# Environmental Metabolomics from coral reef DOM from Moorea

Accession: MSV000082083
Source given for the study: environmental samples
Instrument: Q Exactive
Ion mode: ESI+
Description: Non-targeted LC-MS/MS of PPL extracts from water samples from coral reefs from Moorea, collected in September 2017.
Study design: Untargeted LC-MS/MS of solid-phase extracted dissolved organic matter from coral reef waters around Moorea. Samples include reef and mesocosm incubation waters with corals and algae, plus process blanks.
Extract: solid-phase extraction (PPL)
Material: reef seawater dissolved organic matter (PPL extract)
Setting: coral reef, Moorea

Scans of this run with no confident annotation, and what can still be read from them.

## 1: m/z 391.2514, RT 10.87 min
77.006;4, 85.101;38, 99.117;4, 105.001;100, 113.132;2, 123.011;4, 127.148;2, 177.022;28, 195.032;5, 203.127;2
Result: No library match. No confident formula. By mass alone: 85.101 C6H13+.

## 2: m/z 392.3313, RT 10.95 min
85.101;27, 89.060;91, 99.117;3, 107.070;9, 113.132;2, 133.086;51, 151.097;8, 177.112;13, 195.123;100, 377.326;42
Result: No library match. No confident formula. By mass alone: 133.086 C6H13O3+, 107.070 C4H11O3+, 89.060 C4H9O2+, 85.101 C6H13+. Often a marker: 133.086 (polyethylene glycol unit), 89.060 (polyethylene glycol unit); isomers are possible.

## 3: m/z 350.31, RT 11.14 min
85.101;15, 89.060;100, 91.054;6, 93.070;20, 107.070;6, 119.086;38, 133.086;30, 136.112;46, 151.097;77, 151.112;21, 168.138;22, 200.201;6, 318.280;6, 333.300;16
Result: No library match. No confident formula. By mass alone: 136.112 C9H14N+, 133.086 C6H13O3+, 119.086 C9H11+, 107.070 C4H11O3+, 93.070 C7H9+, 91.054 C7H7+, 89.060 C4H9O2+, 85.101 C6H13+. Often a marker: 133.086 (polyethylene glycol unit), 89.060 (polyethylene glycol unit); isomers are possible.

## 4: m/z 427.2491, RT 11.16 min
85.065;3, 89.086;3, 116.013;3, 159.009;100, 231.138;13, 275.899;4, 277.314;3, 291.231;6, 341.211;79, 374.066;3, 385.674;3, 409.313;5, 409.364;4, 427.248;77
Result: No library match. No confident formula.

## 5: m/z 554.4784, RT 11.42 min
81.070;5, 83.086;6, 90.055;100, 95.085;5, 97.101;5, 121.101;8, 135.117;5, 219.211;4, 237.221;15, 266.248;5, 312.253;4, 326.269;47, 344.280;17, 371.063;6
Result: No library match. No confident formula. By mass alone: 121.101 C9H13+, 97.101 C7H13+, 90.055 C3H8NO2+, 83.086 C6H11+.

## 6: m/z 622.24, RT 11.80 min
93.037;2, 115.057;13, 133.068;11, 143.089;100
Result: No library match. No confident formula.

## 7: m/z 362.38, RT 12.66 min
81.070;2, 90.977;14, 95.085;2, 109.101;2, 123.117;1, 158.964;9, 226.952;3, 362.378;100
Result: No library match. No confident formula. By mass alone: 123.117 C9H15+, 109.101 C8H13+, 95.085 C7H11+, 81.070 C6H9+.

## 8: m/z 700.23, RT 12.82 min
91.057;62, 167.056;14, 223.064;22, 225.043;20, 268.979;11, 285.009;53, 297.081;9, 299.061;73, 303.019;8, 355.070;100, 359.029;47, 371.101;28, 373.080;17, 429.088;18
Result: Likely siloxane background ion.
